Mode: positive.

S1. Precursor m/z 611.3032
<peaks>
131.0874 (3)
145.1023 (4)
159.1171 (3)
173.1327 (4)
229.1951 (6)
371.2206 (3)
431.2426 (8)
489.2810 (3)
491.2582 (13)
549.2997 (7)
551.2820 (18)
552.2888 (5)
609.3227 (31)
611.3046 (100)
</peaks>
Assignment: Mass differences fit C2H4O2 to 551.2820. Best ion formula, uncertain: C29H48NaO12+. A better scan would help confirm this. Eluted at 5.9 min.

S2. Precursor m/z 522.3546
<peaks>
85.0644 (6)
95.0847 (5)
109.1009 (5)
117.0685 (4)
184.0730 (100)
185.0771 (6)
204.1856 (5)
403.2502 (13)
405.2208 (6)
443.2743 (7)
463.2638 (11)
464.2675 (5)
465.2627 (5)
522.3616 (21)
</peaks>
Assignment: The ion is C26H53NO7P+. Class: Glycerophospholipids. A better scan would help confirm this. Eluted at 5.9 min.

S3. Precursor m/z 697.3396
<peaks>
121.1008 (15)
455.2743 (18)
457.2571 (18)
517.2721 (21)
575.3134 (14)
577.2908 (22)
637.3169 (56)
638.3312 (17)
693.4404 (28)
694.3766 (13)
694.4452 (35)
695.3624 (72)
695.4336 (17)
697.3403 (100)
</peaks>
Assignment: Mass differences fit C2H4O2 to 637.3169. Best ion formula, uncertain: C33H54NaO14+. A better scan would help confirm this. Eluted at 5.9 min.

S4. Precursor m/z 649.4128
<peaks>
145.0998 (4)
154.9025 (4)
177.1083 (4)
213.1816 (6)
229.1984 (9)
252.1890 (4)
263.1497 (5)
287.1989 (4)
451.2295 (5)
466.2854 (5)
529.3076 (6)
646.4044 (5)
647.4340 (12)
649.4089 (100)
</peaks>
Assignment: The ion is C31H62NaO12+. This ion alone may not settle the call. Eluted at 5.9 min.

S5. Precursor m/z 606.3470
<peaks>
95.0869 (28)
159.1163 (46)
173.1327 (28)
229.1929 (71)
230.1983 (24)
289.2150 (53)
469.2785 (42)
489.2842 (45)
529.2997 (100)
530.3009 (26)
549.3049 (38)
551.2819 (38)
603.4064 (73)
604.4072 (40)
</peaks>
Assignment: Best ion formula, uncertain: C29H52NO12+. A better scan would help confirm this. Eluted at 5.9 min.

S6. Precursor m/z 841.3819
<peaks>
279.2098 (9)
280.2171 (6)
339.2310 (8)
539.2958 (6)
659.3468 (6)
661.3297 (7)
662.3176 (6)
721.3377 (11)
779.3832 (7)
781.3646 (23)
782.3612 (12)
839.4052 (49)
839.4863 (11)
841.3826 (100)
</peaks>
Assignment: Best ion formula, uncertain: C41H54N8NaO10+. A better scan would help confirm this. Eluted at 5.9 min.

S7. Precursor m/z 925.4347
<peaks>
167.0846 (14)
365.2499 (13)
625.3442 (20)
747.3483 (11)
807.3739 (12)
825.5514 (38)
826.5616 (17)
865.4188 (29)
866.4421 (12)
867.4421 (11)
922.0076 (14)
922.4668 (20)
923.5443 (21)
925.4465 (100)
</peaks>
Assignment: Best ion formula, uncertain: C44H70NaO19+. A better scan would help confirm this. Eluted at 6.0 min.

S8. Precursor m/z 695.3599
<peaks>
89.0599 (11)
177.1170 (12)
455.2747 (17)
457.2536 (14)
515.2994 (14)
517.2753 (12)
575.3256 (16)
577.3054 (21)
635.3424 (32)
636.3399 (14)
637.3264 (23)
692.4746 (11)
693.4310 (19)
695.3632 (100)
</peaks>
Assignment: Best ion formula, uncertain: C36H55O13+. A better scan would help confirm this. Eluted at 6.0 min.

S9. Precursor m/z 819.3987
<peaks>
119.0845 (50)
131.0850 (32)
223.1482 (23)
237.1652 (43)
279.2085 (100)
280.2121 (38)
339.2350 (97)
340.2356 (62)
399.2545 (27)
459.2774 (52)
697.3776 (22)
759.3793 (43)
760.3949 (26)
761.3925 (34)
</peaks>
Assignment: Mass differences fit C2H4O2 to 759.3793. Best ion formula, uncertain: C39H63O18+. A better scan would help confirm this. Eluted at 6.0 min.

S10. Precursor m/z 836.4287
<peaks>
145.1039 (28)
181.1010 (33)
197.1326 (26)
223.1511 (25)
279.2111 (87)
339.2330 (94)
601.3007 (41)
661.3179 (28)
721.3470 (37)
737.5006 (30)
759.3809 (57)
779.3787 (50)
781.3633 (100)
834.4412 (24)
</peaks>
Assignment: Best ion formula, uncertain: C39H66NO18+. This ion alone may not settle the call. Eluted at 6.0 min.

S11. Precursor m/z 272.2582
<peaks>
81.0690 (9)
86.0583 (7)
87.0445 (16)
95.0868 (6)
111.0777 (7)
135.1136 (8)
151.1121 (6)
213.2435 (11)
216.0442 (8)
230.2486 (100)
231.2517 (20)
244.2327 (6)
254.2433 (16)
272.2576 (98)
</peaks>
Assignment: The ion is C16H34NO2+. A better scan would help confirm this. Eluted at 6.0 min.
Structure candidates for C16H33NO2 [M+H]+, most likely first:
  N-dodecyl-N-(2-hydroxyethyl)acetamide, CCCCCCCCCCCCN(CCO)C(C)=O, p=0.12
  other, p=0.88

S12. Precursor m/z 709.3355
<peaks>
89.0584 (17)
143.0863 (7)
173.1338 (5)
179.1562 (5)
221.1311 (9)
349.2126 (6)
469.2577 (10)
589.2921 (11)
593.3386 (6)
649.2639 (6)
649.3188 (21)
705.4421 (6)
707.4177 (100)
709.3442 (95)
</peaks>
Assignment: Best ion formula, uncertain: C34H54NaO14+. A better scan would help confirm this. Eluted at 6.0 min.

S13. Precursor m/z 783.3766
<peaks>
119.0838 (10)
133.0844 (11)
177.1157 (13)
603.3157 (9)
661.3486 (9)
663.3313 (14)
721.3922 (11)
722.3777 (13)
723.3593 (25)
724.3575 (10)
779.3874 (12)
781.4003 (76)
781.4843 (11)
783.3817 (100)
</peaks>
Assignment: Mass differences fit C6H12O6 to 603.3157. Formula: undetermined. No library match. Eluted at 6.0 min.

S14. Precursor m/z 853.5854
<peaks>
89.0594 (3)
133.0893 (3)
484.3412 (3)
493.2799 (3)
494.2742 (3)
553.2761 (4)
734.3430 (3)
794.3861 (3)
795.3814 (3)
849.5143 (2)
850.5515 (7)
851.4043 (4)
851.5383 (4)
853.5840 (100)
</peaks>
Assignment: The ion is C42H86NaO15+. This ion alone may not settle the call. Eluted at 6.0 min.

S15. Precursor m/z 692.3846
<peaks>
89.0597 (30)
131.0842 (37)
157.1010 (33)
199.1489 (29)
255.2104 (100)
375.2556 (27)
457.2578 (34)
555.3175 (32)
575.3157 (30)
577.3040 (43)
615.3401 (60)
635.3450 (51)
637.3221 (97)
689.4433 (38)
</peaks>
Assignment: Best ion formula, uncertain: C33H58NO14+. A better scan would help confirm this. Eluted at 6.0 min.

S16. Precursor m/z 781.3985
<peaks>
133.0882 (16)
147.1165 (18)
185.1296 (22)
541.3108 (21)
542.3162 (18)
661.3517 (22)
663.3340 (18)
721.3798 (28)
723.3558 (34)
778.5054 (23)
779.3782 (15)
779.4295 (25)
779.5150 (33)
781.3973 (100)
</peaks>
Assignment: Small ions: 147.1165 C11H15+. Formula: undetermined. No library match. Eluted at 6.0 min.

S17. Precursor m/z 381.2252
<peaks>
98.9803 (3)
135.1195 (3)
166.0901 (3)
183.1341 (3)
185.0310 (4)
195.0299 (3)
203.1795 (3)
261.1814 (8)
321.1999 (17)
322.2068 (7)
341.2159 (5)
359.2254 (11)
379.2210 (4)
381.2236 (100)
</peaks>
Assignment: Best ion formula, uncertain: C19H34NaO6+. Eluted at 6.0 min.

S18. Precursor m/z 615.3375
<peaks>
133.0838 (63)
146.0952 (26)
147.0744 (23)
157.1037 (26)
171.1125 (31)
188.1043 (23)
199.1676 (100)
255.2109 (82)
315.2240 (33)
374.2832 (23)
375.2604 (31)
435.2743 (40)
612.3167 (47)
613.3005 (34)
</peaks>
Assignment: Mass differences fit C6H12O6 to 435.2743. Best ion formula, uncertain: C31H51O12+. A better scan would help confirm this. Eluted at 6.0 min.

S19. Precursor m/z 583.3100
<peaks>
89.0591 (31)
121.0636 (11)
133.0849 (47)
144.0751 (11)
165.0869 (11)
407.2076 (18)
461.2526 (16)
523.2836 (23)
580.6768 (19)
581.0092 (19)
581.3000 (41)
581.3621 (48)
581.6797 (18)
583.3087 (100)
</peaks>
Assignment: Best ion formula, uncertain: C30H47O11+. Eluted at 6.1 min.

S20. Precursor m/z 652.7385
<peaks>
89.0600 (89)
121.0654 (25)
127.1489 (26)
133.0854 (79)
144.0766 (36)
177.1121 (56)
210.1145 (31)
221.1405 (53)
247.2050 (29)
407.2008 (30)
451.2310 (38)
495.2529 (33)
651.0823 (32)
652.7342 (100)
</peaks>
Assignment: Small ions: 127.1489 C9H19+, 121.0654 C8H9O+, 89.0600 C4H9O2+. Formula: undetermined. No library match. Eluted at 6.1 min.

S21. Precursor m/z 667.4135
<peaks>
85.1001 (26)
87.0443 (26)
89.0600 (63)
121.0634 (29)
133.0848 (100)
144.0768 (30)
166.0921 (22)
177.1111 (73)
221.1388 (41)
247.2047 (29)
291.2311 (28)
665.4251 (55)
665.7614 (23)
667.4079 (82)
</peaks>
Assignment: Small ions: 89.0600 C4H9O2+, 87.0443 C4H7O2+, 85.1001 C6H13+. Formula: undetermined. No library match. Eluted at 6.1 min.

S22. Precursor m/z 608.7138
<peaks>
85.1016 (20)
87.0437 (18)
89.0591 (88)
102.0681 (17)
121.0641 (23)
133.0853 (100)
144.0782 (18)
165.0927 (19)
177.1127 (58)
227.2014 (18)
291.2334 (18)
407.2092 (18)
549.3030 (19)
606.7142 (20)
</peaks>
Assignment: Small ions: 89.0591 C4H9O2+, 87.0437 C4H7O2+, 85.1016 C6H13+. Formula: undetermined. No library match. Eluted at 6.1 min.

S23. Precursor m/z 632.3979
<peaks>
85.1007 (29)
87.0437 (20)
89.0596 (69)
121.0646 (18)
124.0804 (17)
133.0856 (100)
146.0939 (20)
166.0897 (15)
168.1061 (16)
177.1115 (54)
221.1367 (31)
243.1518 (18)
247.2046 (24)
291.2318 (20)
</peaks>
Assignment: Small ions: 89.0596 C4H9O2+, 87.0437 C4H7O2+, 85.1007 C6H13+. Formula: undetermined. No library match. Eluted at 6.1 min.

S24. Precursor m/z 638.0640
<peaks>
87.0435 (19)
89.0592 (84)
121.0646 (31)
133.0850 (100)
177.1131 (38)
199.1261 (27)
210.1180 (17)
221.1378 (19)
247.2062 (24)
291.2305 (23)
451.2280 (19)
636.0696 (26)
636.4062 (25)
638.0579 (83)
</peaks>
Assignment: Small ions: 89.0592 C4H9O2+, 87.0435 C4H7O2+. Formula: undetermined. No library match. Eluted at 6.1 min.

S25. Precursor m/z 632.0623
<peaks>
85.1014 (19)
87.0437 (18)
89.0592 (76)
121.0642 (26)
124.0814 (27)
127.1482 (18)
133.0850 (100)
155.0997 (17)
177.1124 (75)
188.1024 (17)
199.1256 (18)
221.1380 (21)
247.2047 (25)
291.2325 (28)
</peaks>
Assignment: Small ions: 127.1482 C9H19+, 89.0592 C4H9O2+, 87.0437 C4H7O2+, 85.1014 C6H13+. Formula: undetermined. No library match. Eluted at 6.1 min.

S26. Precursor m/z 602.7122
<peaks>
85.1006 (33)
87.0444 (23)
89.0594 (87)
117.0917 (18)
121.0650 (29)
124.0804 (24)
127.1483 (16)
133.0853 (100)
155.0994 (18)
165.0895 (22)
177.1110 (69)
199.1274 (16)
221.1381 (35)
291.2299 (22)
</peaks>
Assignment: Small ions: 127.1483 C9H19+, 121.0650 C8H9O+, 117.0917 C6H13O2+, 89.0594 C4H9O2+, 87.0444 C4H7O2+, 85.1006 C6H13+. Formula: undetermined. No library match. Eluted at 6.1 min.

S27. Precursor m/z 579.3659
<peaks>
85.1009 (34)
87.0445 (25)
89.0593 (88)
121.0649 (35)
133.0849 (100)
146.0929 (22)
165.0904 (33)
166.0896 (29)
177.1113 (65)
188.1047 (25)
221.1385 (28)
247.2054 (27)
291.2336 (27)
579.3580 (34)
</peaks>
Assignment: Small ions: 121.0649 C8H9O+, 89.0593 C4H9O2+, 87.0445 C4H7O2+, 85.1009 C6H13+. Formula: undetermined. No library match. Eluted at 6.1 min.

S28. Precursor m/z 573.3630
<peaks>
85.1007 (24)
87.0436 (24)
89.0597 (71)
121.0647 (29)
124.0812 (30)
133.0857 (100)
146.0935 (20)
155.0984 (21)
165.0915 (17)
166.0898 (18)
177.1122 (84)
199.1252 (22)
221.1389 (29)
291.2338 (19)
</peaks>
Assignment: C30H53O10+; most likely C30H52O10 as [M+H]+. No structure assigned. Eluted at 6.1 min.

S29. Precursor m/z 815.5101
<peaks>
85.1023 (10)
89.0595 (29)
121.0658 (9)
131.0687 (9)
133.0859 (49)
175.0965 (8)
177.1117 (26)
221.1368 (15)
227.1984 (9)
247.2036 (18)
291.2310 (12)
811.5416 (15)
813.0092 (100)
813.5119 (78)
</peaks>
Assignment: Small ions: 89.0595 C4H9O2+. Formula: undetermined. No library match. Eluted at 6.1 min.

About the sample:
Organism or sample type: Homo sapiens
MS platform: maXis
Study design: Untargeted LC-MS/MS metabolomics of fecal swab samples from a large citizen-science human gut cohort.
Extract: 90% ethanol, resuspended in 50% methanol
Clinical group: healthy
Material: feces
Study: AmericanGut3K dataset
Accession: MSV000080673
